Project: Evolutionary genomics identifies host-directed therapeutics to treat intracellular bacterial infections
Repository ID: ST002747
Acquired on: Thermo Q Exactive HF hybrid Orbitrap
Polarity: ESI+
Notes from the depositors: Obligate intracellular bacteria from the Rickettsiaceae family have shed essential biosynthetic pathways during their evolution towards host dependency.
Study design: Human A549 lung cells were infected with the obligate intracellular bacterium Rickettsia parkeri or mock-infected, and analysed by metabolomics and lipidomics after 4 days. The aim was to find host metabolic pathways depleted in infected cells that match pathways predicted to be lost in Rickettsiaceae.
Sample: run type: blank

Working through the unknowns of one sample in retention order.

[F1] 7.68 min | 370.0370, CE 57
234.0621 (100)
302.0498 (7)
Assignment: Ranked ion formulas (unconfirmed): C10H16N3O8S2+ 0.18.

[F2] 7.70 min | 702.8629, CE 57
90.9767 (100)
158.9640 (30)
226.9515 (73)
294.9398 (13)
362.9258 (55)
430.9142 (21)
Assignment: Likely salt cluster ion: C10H10O20Na11+. Estimated probability 0.89.

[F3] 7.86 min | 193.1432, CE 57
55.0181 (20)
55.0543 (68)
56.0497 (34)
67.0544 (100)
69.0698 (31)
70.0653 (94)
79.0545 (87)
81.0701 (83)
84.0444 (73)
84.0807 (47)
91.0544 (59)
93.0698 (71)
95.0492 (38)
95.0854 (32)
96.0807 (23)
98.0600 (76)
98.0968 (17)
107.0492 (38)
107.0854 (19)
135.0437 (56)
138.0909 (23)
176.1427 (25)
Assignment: Low-mass fragments fit 98.0968 C6H12N+, 96.0807 C6H10N+, 84.0807 C5H10N+, 70.0653 C4H8N+, 56.0497 C3H6N+.

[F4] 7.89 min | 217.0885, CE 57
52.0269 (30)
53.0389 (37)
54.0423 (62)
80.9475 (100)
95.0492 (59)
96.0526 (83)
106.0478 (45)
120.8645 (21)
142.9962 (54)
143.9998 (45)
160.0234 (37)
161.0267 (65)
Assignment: Likely magnesium adduct ion: MgC4H16N3O4Na+. Estimated probability 0.55.

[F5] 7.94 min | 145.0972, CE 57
58.0653 (21) [C3H8N+ (C3H5NO2 lost)]
62.9293 (38)
70.0652 (20) [C4H8N+ (C2H5NO2 lost)]
121.9662 (39)
128.0944 (38)
145.0973 (100) [precursor]
Assignment: Ion formula probably C6H13N2O2+. Estimated probability 0.81.

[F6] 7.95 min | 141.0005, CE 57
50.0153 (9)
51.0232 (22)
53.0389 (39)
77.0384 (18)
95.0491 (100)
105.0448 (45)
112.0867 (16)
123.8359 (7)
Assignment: Composition C6H5O2S+; not identified further. Some main peaks are unassigned, so the spectrum may be mixed.

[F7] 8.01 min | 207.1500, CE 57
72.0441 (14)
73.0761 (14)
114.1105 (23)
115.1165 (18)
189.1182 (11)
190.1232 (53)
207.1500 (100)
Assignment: Losses from the precursor: NH3 to 190.1232. Low-mass fragments fit 73.0761 C3H9N2+, 72.0441 C3H6NO+.

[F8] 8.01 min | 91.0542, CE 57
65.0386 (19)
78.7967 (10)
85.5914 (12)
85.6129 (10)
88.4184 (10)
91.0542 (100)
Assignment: Composition C7H7+; not identified further. May be an in-source fragment. The spectrum may be mixed.

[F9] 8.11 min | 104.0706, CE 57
54.2740 (14)
56.0497 (45) [C3H6N+ (CH4O2 lost)]
58.0654 (100) [C3H8N+ (CH2O2 lost)]
72.1701 (15)
94.8245 (14)
104.0706 (22) [precursor]
Assignment: Composition C4H10NO2+; not identified further. This scan alone may not settle the call. Estimated probability 0.98.
Structure candidates for C4H9NO2 [M+H]+, most likely first: 6% 3-amino-1-hydroxybutan-2-one, CC(N)C(=O)CO; 4% 3-iminobutane-1,2-diol, CC(=N)C(O)CO; 3% N-Ethylglycine, CCNCC(=O)O; 3% 2-aminobutyric acid, CCC(N)C(=O)O; 84% something else

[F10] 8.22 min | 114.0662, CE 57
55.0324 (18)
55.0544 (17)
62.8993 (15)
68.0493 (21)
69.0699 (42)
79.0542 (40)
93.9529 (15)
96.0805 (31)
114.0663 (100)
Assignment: Ion C4H8N3O+, likely [M+H]+ of C4H7N3O; structure open. The spectrum may be mixed.

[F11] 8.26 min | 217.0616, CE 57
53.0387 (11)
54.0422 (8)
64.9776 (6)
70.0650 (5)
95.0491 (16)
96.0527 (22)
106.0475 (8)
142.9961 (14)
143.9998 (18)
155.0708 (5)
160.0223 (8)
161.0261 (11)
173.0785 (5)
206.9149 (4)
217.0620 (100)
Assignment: Composition C6H14N2NaO3S+; not identified further. This ion alone may not settle the call. The spectrum may be mixed.

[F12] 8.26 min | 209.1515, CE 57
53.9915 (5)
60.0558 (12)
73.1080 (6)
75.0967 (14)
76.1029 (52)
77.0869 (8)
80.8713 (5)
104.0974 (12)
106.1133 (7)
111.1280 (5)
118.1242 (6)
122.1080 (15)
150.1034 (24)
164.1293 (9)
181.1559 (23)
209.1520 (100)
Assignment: Losses from the precursor: CO to 181.1559, CH3NO to 164.1293.

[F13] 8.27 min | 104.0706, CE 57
56.0498 (65) [C3H6N+ (CH4O2 lost)]
56.6195 (21)
57.1946 (17)
58.0653 (100) [C3H8N+ (CH2O2 lost)]
62.4577 (20)
62.7796 (19)
Assignment: Composition C4H10NO2+; not identified further. This scan alone may not settle the call. Estimated probability 0.98.
Structure candidates for C4H9NO2 [M+H]+, most likely first: 6% 3-amino-1-hydroxybutan-2-one, CC(N)C(=O)CO; 4% 3-iminobutane-1,2-diol, CC(=N)C(O)CO; 3% N-Ethylglycine, CCNCC(=O)O; 3% 2-aminobutyric acid, CCC(N)C(=O)O; 84% something else

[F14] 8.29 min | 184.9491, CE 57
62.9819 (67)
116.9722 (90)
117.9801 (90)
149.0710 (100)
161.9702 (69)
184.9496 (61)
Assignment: Likely inorganic or metal-containing ion. Estimated probability 0.65.

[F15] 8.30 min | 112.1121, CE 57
55.0545 (12) [C4H7+ (C3H7N lost)]
66.0569 (9)
67.0543 (25) [C5H7+ (C2H7N lost)]
68.0495 (18) [C4H6N+ (C3H8 lost)]
83.0602 (10)
85.8828 (10)
95.0605 (100)
95.0856 (85) [C7H11+ (NH3 lost)]
112.1119 (92) [precursor]
Assignment: Composition C7H14N+; not identified further. Estimated probability 1.00.
